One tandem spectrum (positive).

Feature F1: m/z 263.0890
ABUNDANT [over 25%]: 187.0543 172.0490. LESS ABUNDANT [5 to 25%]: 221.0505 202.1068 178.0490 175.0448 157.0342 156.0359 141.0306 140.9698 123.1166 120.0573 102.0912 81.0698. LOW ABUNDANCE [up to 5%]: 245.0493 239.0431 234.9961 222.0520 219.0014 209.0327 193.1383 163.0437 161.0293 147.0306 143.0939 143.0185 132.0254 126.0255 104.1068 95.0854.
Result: By mass alone: 123.1166 C9H15+, 102.0912 C5H12NO+, 81.0698 C6H9+. RT 0.3 min.

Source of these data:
Source: Alternaria
Instrument: Q Exactive
This injection: material: fungal culture extract; method: C18 reverse phase, positive ESI, Q Exactive; extract: ethyl acetate; time: 3 weeks
Dataset: Chemical and Genetic Fungal Diversity
MassIVE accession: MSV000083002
